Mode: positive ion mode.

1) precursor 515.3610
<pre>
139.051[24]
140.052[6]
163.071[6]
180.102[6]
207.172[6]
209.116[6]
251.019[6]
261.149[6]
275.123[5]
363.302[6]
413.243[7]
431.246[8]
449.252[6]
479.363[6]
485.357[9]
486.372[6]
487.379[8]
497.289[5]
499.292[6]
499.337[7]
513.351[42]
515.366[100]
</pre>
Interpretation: No confident match or formula. RT 501 s.

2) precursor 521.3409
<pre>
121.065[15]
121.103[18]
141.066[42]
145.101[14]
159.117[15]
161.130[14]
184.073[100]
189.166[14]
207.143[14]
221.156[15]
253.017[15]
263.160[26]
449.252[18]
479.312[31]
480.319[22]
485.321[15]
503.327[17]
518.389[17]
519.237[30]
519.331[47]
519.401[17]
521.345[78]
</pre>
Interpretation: Neutral losses: 2 H2O to 485.321. Fragments with one fitting formula: 159.117 C12H15+, 145.101 C11H13+, 121.065 C8H9O+. RT 501 s.

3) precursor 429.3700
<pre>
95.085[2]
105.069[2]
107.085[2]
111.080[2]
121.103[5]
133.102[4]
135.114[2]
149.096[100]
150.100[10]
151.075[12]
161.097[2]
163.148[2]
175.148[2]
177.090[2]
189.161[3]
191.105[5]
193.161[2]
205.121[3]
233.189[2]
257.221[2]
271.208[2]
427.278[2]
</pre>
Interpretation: Tentative composition C29H49O2+. This spectrum alone may not be enough to confirm it. RT 558 s.
Assigned peaks: 191.105 C12H15O2+; 151.075 C9H11O2+; 149.096 C10H13O+

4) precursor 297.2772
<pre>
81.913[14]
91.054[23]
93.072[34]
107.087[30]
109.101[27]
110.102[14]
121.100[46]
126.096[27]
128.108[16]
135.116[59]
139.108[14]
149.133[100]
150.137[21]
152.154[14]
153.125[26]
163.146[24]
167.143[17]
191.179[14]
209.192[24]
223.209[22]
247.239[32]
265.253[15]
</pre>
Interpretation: Composition C19H37O2+; not identified further. RT 685 s.

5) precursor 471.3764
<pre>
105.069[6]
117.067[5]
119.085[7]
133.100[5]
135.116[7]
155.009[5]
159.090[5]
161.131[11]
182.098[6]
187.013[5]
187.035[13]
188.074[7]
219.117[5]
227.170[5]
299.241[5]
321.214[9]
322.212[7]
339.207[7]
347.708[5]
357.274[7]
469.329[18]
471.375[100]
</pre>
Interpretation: Fragments with one fitting formula: 135.116 C10H15+, 133.100 C10H13+, 119.085 C9H11+. RT 686 s.

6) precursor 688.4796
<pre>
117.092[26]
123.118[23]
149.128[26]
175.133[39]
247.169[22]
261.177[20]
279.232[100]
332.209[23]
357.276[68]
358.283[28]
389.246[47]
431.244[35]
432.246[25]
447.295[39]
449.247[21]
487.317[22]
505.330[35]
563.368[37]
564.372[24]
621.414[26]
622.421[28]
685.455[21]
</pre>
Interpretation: Fragments with one fitting formula: 123.118 C9H15+, 117.092 C6H13O2+. RT 714 s.

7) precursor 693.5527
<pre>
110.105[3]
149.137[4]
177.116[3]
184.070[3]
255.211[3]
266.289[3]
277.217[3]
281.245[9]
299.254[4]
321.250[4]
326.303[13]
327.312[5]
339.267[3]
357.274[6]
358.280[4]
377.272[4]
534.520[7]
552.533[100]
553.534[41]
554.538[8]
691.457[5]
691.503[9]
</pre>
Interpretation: Likely the lipid PE-Cer 35:0;O3 (C37H77N2O7P, [M+H]+). RT 731 s.
Assigned peaks: 552.533 C35H70NO3+; 357.274 C19H37N2O4+; 326.303 C20H40NO2+

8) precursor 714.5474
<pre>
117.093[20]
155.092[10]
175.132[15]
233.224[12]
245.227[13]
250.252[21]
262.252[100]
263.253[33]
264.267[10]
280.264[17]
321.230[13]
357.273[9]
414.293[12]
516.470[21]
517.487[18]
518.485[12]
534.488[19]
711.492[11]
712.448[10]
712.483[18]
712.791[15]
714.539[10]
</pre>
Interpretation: Likely the lipid HexCer 34:2;O3 (C40H75NO9, [M+H]+). RT 748 s.
Assigned peaks: 534.488 C34H64NO3+; 518.485 C38H62+•; 517.487 C34H63NO2+•; 516.470 C38H60+•; 321.230 C19H31NO3+•; 280.264 C18H34NO+; 264.267 C18H34N+; 262.252 C18H32N+; 250.252 C17H32N+; 245.227 C18H29+; 175.132 C9H19O3+

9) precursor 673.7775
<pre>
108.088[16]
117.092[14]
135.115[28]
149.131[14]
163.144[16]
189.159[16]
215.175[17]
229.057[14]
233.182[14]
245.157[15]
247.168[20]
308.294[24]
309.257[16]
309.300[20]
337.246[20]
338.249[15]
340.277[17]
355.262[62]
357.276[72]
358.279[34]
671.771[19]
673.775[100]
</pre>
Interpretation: Fragments with one fitting formula: 163.144 C7H19N2O2+, 117.092 C6H13O2+. RT 753 s.

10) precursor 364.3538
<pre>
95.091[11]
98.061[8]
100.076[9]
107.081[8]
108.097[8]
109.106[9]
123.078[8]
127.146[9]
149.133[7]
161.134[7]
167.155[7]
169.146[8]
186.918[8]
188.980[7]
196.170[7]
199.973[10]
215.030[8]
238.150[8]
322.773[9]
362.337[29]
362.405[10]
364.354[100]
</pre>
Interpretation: Fragments with one fitting formula: 149.133 C11H17+, 107.081 C3H11N2O2+, 100.076 C5H10NO+, 98.061 C5H8NO+. RT 767 s.

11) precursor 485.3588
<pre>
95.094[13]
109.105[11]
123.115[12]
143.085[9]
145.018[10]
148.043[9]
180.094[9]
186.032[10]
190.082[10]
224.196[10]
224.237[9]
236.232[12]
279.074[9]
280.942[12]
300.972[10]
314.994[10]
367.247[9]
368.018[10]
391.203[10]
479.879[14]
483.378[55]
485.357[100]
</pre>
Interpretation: Fragments with one fitting formula: 143.085 C11H11+. RT 767 s.

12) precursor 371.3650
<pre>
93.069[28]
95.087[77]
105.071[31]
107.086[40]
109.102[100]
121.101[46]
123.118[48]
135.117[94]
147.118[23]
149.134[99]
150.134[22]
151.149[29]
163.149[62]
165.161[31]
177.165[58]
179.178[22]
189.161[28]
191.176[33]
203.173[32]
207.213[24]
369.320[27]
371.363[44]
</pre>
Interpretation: Composition C27H47+; not identified further. RT 807 s.

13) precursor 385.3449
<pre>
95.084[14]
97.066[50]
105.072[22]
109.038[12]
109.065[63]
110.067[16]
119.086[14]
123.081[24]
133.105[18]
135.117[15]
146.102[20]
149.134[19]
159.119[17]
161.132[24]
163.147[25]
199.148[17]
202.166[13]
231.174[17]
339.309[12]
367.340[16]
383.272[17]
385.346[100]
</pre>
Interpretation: Composition C27H45O+; not identified further. RT 837 s.

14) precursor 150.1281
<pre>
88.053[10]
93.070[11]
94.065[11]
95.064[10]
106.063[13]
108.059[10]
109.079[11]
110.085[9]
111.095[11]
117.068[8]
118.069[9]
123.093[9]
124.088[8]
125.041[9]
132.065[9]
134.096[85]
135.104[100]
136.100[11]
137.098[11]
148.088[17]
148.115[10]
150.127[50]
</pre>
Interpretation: Tentative composition C10H16N+. RT 975 s.
Assigned peaks: 150.127 C10H16N+ (precursor); 135.104 C9H13N+•; 134.096 C9H12N+ loss of CH4; 94.065 C6H8N+ loss of C4H8; 93.070 C7H9+ loss of C3H7N

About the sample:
Source: Homo sapiens
MS platform: maXis
Study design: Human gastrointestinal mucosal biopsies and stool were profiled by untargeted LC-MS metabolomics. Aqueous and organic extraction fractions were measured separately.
Method: aqueous extract, maXis
Material: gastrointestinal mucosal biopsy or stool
Dataset: Human dataset
